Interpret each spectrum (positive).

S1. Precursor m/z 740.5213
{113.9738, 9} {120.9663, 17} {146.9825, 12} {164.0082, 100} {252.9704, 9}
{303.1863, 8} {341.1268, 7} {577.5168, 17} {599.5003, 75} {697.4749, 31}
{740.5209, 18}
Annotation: Ion C39H76NNaO8P+, likely [M+Na]+ of C39H76NO8P; structure open. Likely class: Glycerophospholipids.
Peaks: 740.5209: precursor; 599.5003: C37H68NaO4+; 164.0082: C2H8NNaO4P+; 146.9825: C2H5NaO4P+

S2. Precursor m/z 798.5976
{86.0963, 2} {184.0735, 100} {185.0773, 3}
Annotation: Best ion formula, uncertain: C45H85NO8P+.
Peaks: 184.0735: C5H15NO4P+

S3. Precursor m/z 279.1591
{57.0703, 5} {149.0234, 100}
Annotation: Ion C16H23O4+, likely [M+H]+ of C16H22O4; structure open. Likely class: Benzene and substituted derivatives.
Peaks: 149.0234: C8H5O3+; 57.0703: C4H9+
Candidates for C16H22O4 [M+H]+, with the chance of each: Dibutyl phthalate, CCCCOC(=O)c1ccccc1C(=O)OCCCC (0.30); Diisobutyl phthalate, CC(C)COC(=O)c1ccccc1C(=O)OCC(C)C (0.08); Octyl hydrogen phthalate, CCCCCCCCOC(=O)c1ccccc1C(=O)O (0.07); something else (0.55)

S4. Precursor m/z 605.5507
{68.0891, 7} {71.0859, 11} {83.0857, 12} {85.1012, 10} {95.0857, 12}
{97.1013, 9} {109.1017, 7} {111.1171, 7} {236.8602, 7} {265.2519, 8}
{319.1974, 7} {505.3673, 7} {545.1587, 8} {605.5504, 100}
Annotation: Best ion formula, uncertain: C39H73O4+.
Peaks: 605.5504: precursor; 265.2519: C18H33O+; 111.1171: C8H15+; 109.1017: C8H13+; 97.1013: C7H13+; 95.0857: C7H11+; 85.1012: C6H13+; 83.0857: C6H11+; 71.0859: C5H11+

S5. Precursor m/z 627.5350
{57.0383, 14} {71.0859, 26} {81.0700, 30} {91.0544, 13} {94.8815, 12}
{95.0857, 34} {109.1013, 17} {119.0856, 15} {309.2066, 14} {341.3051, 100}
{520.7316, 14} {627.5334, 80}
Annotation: Best ion formula, uncertain: C41H71O4+.
Peaks: 627.5334: precursor; 341.3051: C21H41O3+; 309.2066: C18H29O4+; 119.0856: C9H11+; 109.1013: C8H13+; 95.0857: C7H11+; 91.0544: C7H7+; 81.0700: C6H9+; 71.0859: C5H11+

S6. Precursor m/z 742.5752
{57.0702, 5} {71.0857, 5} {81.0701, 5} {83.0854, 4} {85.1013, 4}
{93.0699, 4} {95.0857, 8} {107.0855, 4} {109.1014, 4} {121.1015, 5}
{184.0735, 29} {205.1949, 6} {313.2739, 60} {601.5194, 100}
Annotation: Ion C42H81NO7P+, likely [M+H]+ of C42H80NO7P; structure open. Likely class: Glycerophospholipids. This scan alone may not settle the call.
Peaks: 601.5194: C39H69O4+; 313.2739: C19H37O3+; 205.1949: C15H25+; 184.0735: C5H15NO4P+; 121.1015: C9H13+; 109.1014: C8H13+; 107.0855: C8H11+; 95.0857: C7H11+; 93.0699: C7H9+; 81.0701: C6H9+; 71.0857: C5H11+; 57.0702: C4H9+

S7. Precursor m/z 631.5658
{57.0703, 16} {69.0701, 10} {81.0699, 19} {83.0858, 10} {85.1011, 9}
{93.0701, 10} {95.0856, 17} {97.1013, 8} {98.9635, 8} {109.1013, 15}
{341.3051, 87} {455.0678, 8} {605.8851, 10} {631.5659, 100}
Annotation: Ranked ion formulas (unconfirmed): C41H75O4+, score 0.77. The first would be C41H74O4 as [M+H]+. Under C41H75O4+: fragments: 341.3051 C21H41O3+, 109.1013 C8H13+, 97.1013 C7H13+, 95.0856 C7H11+, 93.0701 C7H9+, 85.1011 C6H13+, 83.0858 C6H11+, 81.0699 C6H9+, 69.0701 C5H9+, 57.0703 C4H9+. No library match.

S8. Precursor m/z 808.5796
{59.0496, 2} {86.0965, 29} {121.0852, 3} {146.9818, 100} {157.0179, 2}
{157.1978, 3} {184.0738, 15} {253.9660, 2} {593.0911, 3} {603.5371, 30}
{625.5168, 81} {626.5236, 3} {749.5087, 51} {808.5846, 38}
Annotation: Ion C44H84NNaO8P+, likely [M+Na]+ of C44H84NO8P; structure open. Likely class: Glycerophospholipids.
Peaks: 808.5846: precursor; 749.5087: C41H75NaO8P+ loss of C3H9N; 603.5371: C39H71O4+; 146.9818: C2H5NaO4P+; 86.0965: C5H12N+

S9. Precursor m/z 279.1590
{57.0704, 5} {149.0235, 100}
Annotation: [M+H]+ of C16H22O4; best candidate, uncertain: MEHP, CCCCC(CC)COC(=O)c1ccccc1C(=O)O. Likely class: Benzene and substituted derivatives.
Peaks: 149.0235: C8H5O3+; 57.0704: C4H9+
Candidates for C16H22O4 [M+H]+, with the chance of each: MEHP, CCCCC(CC)COC(=O)c1ccccc1C(=O)O (0.66); Octyl hydrogen phthalate, CCCCCCCCOC(=O)c1ccccc1C(=O)O (0.04); something else (0.30)

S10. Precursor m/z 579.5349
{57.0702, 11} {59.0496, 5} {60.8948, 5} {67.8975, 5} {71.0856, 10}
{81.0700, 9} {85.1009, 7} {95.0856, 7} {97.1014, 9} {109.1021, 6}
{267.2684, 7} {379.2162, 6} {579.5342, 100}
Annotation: Best ion formula, uncertain: C37H71O4+. Likely class: Glycerolipids.
Peaks: 579.5342: precursor; 267.2684: C18H35O+; 109.1021: C8H13+; 97.1014: C7H13+; 95.0856: C7H11+; 85.1009: C6H13+; 81.0700: C6H9+; 71.0856: C5H11+; 59.0496: C3H7O+; 57.0702: C4H9+

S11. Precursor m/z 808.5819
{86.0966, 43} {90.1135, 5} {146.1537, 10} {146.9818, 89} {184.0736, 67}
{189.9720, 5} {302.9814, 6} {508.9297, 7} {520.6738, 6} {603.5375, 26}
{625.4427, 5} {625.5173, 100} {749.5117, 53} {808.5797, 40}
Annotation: Ion C44H84NNaO8P+, likely [M+Na]+ of C44H84NO8P; structure open. Likely class: Glycerophospholipids.
Peaks: 808.5797: precursor; 749.5117: C41H75NaO8P+ loss of C3H9N; 146.9818: C2H5NaO4P+; 146.1537: C8H20NO+; 86.0966: C5H12N+

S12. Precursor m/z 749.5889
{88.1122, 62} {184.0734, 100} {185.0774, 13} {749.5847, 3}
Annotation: [M+H]+ of PC 33:0, C41H82NO8P. What was isolated is the M+1 isotope of that ion.

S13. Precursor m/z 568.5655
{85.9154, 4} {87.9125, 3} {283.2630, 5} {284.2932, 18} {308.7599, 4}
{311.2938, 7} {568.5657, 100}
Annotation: Ion formula C36H74NO3+; adduct and structure open. This scan alone may not settle the call.

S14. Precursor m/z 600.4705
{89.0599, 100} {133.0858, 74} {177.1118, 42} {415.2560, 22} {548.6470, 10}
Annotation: [M+NH4]+ of C30H62O10; probably Polidocanol, CCCCCCCCCCCCOCCOCCOCCOCCOCCOCCOCCOCCOCCO or a near isomer. Likely class: Organooxygen compounds.
Peaks: 415.2560: C18H39O10+; 177.1118: C8H17O4+; 133.0858: C6H13O3+; 89.0599: C4H9O2+
Candidates for C30H62O10 [M+NH4]+, with the chance of each: Polidocanol, CCCCCCCCCCCCOCCOCCOCCOCCOCCOCCOCCOCCOCCO (0.86); something else (0.14)

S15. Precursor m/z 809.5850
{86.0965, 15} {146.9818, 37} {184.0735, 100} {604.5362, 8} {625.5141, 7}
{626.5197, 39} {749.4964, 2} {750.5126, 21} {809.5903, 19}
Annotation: Best ion formula, uncertain: C44H84NNaO8P+. Likely class: Glycerophospholipids. What was isolated is the M+1 isotope of that ion.

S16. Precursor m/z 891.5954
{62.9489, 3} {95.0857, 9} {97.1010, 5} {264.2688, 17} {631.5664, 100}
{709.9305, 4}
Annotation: Ion C47H88O13P+, likely [M+H]+ of C47H87O13P; structure open.
Peaks: 631.5664: C41H75O4+; 97.1010: C7H13+; 95.0857: C7H11+

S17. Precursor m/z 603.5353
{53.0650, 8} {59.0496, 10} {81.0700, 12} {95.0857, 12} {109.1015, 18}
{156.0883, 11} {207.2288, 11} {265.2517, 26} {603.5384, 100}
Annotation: Best ion formula, uncertain: C39H71O4+. Likely class: Glycerolipids.
Peaks: 603.5384: precursor; 265.2517: C18H33O+; 109.1015: C8H13+; 95.0857: C7H11+; 81.0700: C6H9+; 59.0496: C3H7O+

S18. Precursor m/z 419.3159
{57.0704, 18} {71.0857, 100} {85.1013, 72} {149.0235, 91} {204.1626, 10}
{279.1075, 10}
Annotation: Ranked ion formulas (unconfirmed): C26H43O4+, score 0.89. The first would be C26H42O4 as [M+H]+. Under C26H43O4+: main product ions: 149.0235 C8H5O3+, 85.1013 C6H13+, 71.0857 C5H11+, 57.0704 C4H9+. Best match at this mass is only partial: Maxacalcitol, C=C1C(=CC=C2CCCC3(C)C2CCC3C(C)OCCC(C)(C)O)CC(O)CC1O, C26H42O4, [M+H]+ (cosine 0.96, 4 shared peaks).

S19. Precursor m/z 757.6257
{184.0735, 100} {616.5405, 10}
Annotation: Ion C43H86N2O6P+, likely [M+H]+ of C43H85N2O6P; structure open. Likely class: Sphingolipids.
Peaks: 616.5405: C36H75NO4P+; 184.0735: C5H15NO4P+

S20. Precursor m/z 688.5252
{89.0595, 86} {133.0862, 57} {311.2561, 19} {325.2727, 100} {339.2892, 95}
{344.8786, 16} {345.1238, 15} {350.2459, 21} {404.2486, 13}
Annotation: Best ion formula, uncertain: C38H75NO7P+.
Peaks: 350.2459: C17H37NO4P+; 339.2892: C21H39O3+; 325.2727: C20H37O3+

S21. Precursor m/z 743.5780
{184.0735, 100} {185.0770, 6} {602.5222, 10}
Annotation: Probably PC O-34:3, C42H80NO7P, as [M+H]+. What was isolated is the M+1 isotope of that ion.

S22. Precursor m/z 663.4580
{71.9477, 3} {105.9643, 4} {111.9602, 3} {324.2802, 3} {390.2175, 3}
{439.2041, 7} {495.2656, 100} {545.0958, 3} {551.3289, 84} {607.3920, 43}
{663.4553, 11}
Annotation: [M+H]+ of C42H63O4P, probably Tris(2,4-di-tert-butylphenyl)phosphate, CC(C)(C)c1ccc(OP(=O)(Oc2ccc(C(C)(C)C)cc2C(C)(C)C)Oc2ccc(C(C)(C)C)cc2C(C)(C)C)c(C(C)(C)C)c1. Likely class: Organic phosphoric acids and derivatives.
Peaks: 663.4553: precursor; 607.3920: C38H56O4P+ loss of C4H8; 551.3289: C34H48O4P+; 495.2656: C30H40O4P+; 439.2041: C26H32O4P+
Candidates for C42H63O4P [M+H]+, with the chance of each: Tris(2,4-di-tert-butylphenyl)phosphate, CC(C)(C)c1ccc(OP(=O)(Oc2ccc(C(C)(C)C)cc2C(C)(C)C)Oc2ccc(C(C)(C)C)cc2C(C)(C)C)c(C(C)(C)C)c1 (0.80); tris(3,5-ditert-butylphenyl) phosphate, CC(C)(C)c1cc(OP(=O)(Oc2cc(C(C)(C)C)cc(C(C)(C)C)c2)Oc2cc(C(C)(C)C)cc(C(C)(C)C)c2)cc(C(C)(C)C)c1 (0.04); something else (0.16)

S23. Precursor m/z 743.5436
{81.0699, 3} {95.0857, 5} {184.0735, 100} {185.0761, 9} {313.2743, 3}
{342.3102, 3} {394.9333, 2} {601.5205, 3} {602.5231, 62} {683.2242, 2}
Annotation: Ion formula C41H77NO8P+; adduct and structure open. Likely class: Glycerophospholipids. What was isolated is the M+1 isotope of that ion.

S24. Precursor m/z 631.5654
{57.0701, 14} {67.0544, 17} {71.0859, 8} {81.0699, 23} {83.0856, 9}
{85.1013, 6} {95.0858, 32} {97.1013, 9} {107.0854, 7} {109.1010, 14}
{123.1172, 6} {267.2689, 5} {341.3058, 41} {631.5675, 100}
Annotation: Best ion formula, uncertain: C41H75O4+.
Peaks: 631.5675: precursor; 341.3058: C21H41O3+; 267.2689: C18H35O+; 123.1172: C9H15+; 109.1010: C8H13+; 107.0854: C8H11+; 97.1013: C7H13+; 95.0858: C7H11+; 85.1013: C6H13+; 83.0856: C6H11+; 81.0699: C6H9+; 71.0859: C5H11+; 67.0544: C5H7+; 57.0701: C4H9+

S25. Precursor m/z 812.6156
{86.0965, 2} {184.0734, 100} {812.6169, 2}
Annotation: Ion C46H87NO8P+, likely [M+H]+ of C46H86NO8P; structure open. Likely class: Glycerophospholipids.
Peaks: 812.6169: precursor; 184.0734: C5H15NO4P+

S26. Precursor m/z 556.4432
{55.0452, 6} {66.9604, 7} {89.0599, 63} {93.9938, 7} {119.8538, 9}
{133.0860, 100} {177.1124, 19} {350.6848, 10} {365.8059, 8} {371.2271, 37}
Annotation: [M+NH4]+ of C28H58O9; probably Octaethylene glycol monododecyl ether, CCCCCCCCCCCCOCCOCCOCCOCCOCCOCCOCCOCCO or a near isomer. Likely class: Organooxygen compounds.
Peaks: 371.2271: C16H35O9+; 177.1124: C8H17O4+; 133.0860: C6H13O3+; 89.0599: C4H9O2+
Candidates for C28H58O9 [M+NH4]+, with the chance of each: Octaethylene glycol monododecyl ether, CCCCCCCCCCCCOCCOCCOCCOCCOCCOCCOCCOCCO (0.74); something else (0.26)

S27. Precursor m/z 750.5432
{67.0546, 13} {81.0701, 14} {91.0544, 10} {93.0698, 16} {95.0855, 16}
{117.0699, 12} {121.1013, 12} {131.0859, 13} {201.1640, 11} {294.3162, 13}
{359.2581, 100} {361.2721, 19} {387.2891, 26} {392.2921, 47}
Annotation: Tentatively the lipid PE O-38:6 (C43H76NO7P, [M+H]+).
Peaks: 392.2921: C20H43NO4P+; 387.2891: C25H39O3+; 359.2581: C23H35O3+; 294.3162: C20H40N+; 201.1640: C15H21+; 131.0859: C10H11+; 121.1013: C9H13+; 117.0699: C9H9+; 95.0855: C7H11+; 93.0698: C7H9+; 91.0544: C7H7+; 81.0701: C6H9+; 67.0546: C5H7+

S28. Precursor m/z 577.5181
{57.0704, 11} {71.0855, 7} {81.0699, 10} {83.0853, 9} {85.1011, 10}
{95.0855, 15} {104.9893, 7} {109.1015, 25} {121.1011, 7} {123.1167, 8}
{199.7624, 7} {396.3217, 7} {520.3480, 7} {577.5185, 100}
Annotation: Best ion formula, uncertain: C37H69O4+.
Peaks: 577.5185: precursor; 123.1167: C9H15+; 121.1011: C9H13+; 109.1015: C8H13+; 95.0855: C7H11+; 85.1011: C6H13+; 83.0853: C6H11+; 81.0699: C6H9+; 71.0855: C5H11+; 57.0704: C4H9+

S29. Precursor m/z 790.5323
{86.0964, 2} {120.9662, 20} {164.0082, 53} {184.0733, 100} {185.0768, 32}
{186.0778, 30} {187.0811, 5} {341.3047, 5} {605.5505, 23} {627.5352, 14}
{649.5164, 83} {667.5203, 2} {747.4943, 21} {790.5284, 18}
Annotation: Best ion formula, uncertain: C43H78NNaO8P+.
Peaks: 790.5284: precursor; 747.4943: C41H73NaO8P+ loss of C2H5N; 649.5164: C41H70NaO4+; 341.3047: C21H41O3+; 164.0082: C2H8NNaO4P+

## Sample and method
Organism: Homo sapiens
MS platform: Thermo Q Exactive Orbitrap
Sample: method: positive polarity, reversed-phase C18; extract: butanol-methanol (1:1); strain: LNCaP AI; material: LNCaP AI cells; chromatography: Reversed phase; Acquity CSH C18 (100 x 2.1mm, 1.7um)
Dataset: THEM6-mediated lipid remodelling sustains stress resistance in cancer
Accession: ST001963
